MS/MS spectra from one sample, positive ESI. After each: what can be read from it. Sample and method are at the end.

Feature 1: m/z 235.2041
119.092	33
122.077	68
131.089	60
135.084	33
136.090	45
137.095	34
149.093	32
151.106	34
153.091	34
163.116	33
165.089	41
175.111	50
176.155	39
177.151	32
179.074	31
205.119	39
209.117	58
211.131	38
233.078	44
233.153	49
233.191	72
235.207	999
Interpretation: Ion formula probably C16H27O+. A better scan would help confirm this. tR 5.8 min.

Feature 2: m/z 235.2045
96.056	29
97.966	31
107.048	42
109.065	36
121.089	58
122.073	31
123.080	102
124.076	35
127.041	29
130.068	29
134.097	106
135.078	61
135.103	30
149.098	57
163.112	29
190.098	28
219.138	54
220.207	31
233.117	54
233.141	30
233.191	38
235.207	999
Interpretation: Ion formula probably C16H27O+. A better scan would help confirm this. tR 6.1 min.

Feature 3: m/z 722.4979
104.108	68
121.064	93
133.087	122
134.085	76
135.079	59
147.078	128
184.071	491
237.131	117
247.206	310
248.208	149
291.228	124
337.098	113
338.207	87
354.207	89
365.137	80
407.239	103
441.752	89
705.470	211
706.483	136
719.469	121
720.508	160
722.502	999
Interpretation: Precursor loses NH3 to 705.470. Fragments with one fitting formula: 104.108 C5H14NO+. tR 8.1 min.

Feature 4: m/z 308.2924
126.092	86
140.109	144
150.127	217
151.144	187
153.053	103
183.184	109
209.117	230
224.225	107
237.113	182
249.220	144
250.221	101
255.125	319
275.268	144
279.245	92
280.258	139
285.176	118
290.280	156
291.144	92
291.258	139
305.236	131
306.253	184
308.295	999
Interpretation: Ion formula probably C20H38NO+. A better scan would help confirm this. Much of the strong signal is not assigned to this ion. tR 8.9 min.

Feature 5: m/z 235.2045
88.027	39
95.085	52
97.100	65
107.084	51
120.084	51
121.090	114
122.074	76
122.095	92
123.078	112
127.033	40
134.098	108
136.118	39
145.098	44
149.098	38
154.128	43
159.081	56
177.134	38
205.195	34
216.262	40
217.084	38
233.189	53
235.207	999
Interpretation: Ion formula probably C16H27O+. A better scan would help confirm this. tR 6.2 min.

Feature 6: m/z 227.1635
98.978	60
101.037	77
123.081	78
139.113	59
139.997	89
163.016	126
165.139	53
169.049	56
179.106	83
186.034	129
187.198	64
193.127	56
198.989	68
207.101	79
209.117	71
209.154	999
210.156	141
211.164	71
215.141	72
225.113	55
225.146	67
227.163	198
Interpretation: Ion C13H23O3+, likely [M+H]+ of C13H22O3; structure open. (p = 0.77). tR 5.3 min.
Assigned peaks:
- 123.081: C8H11O+
- 139.113: C9H15O+
- 179.106: C11H15O2+
- 209.154: C13H21O2+
- 227.163: C13H23O3+ (precursor)

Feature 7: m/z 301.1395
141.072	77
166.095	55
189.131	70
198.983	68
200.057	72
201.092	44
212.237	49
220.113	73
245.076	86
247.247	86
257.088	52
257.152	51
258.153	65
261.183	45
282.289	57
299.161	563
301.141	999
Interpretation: Ion formula probably C16H22NaO4+. A better scan would help confirm this. tR 7.6 min.

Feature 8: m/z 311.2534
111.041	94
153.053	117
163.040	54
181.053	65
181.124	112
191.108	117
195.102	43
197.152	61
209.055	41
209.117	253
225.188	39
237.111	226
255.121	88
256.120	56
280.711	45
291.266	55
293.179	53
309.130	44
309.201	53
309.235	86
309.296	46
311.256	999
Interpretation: Not annotated. tR 8.5 min.

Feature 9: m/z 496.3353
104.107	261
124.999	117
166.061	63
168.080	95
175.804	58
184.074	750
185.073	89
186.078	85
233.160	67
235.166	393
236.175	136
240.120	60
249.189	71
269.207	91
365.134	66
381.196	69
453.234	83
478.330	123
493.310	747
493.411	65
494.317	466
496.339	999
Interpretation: Composition C24H51NO7P+; not identified further. A better scan would help confirm this. tR 7.5 min.

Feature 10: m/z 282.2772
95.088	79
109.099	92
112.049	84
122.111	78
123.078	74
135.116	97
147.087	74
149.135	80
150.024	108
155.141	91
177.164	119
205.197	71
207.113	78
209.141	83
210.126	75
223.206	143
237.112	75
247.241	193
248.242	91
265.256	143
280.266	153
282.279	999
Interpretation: Composition C18H36NO+; not identified further. A better scan would help confirm this. tR 9.1 min.

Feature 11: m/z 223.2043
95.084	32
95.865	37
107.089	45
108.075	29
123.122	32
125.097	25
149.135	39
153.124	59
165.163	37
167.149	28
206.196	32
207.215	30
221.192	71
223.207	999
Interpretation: Composition C15H27O+; not identified further. tR 9.2 min.

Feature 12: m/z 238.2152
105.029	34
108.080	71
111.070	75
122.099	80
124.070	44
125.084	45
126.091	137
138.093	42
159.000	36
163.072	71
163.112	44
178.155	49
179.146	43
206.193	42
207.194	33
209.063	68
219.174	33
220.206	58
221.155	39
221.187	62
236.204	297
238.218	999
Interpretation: Ion formula probably C15H28NO+. A better scan would help confirm this. tR 6.2 min.

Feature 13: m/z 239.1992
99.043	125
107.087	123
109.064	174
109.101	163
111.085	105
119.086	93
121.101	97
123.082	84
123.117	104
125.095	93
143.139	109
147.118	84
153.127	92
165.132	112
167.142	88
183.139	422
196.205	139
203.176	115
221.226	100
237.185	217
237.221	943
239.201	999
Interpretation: Ion formula probably C15H27O2+. tR 8.7 min.

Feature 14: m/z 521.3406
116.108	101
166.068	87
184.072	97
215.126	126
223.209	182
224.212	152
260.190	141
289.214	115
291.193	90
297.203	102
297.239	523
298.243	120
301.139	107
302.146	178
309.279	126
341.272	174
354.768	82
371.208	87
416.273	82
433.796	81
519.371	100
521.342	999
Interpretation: Fragments with one fitting formula: 116.108 C6H14NO+. tR 8.4 min.

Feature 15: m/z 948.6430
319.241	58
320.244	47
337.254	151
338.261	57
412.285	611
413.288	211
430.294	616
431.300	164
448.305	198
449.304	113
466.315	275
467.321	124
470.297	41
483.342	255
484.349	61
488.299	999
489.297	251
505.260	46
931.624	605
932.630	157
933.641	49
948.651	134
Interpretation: [2M+NH4]+ of C26H43NO6; probably glycocholic acid, CC(CCC(=O)NCC(=O)O)C1CCC2C3C(O)CC4CC(O)CCC4(C)C3CC(O)C12C or a near isomer. This ion alone may not settle the call. (p = 0.80). tR 5.6 min.
Assigned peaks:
- 320.244: C16H34NO5+
- 337.254: C24H33O+
- 338.261: C22H32N3+
- 412.285: C26H38NO3+
- 470.297: C21H44NO10+
- 484.349: C23H50NO9+
- 505.260: C31H37O6+
- 931.624: C52H87N2O12+
- 948.651: C52H90N3O12+ (precursor)

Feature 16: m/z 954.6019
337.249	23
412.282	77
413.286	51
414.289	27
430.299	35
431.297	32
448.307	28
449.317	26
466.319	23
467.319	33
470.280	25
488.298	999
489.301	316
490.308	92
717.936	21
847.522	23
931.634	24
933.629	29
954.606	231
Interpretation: Ion formula probably C52H86N2NaO12+. The selected precursor is its M+1 isotope peak. (p = 0.88). tR 5.6 min.

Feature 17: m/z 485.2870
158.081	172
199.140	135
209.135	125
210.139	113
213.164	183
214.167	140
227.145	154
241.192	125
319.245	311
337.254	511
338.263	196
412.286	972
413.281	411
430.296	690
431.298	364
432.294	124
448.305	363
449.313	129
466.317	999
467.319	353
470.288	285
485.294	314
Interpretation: Ion formula probably C22H46O9P+. The call may need more than this one scan. Much of the strong signal is not assigned to this ion. tR 5.7 min.

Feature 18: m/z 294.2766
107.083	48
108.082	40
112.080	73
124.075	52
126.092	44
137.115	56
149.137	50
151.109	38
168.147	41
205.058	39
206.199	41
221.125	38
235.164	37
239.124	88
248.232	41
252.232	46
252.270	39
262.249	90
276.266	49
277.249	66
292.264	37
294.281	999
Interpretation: Ion formula probably C19H36NO+. A better scan would help confirm this. tR 8.3 min.

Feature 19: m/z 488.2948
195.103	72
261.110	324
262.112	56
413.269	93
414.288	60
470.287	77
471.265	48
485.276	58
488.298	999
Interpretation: Ion C26H43NNaO6+, likely [M+Na]+ of C26H43NO6; structure open. A better scan would help confirm this. (p = 0.71). tR 5.4 min.
Assigned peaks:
- 195.103: C11H15O3+
- 261.110: C13H18NaO4+
- 414.288: C22H40NO6+
- 470.287: C26H41NNaO5+
- 488.298: C26H43NNaO6+ (precursor)

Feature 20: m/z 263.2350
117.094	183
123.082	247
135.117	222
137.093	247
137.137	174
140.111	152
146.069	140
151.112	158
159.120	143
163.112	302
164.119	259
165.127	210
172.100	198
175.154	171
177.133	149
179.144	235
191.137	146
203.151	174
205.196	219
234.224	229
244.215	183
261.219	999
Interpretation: Ion formula probably C18H31O+. A better scan would help confirm this. tR 9.2 min.

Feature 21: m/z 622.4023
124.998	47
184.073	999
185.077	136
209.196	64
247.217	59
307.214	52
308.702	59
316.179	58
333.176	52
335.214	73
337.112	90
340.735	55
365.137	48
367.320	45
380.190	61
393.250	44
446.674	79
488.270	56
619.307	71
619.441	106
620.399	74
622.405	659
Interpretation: Ion C31H61NO9P+, likely [M+H]+ of C31H60NO9P; structure open. Class: Glycerophospholipids. A better scan would help confirm this. (p = 0.86). tR 8.2 min.
Assigned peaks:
- 184.073: C5H15NO4P+
- 365.137: C15H26O8P+
- 367.320: C23H43O3+

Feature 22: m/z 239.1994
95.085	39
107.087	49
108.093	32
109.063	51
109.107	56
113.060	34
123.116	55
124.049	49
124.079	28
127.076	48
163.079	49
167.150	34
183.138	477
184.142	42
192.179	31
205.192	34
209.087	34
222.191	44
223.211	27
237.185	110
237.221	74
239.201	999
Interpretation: Ion formula probably C15H27O2+. (p = 0.61). tR 8.3 min.
Assigned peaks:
- 95.085: C7H11+
- 113.060: C6H9O2+
- 127.076: C7H11O2+
- 183.138: C11H19O2+
- 239.201: C15H27O2+ (precursor)

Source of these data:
Organism or sample type: Tunicata
Mass spectrometer: Bruker Maxis qTOF
Preparation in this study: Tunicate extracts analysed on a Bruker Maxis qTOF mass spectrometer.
Sample metadata: setting: South Africa marine collection; material: tunicate extract; method: Bruker Maxis qTOF
Project: South African Tunicate Collection
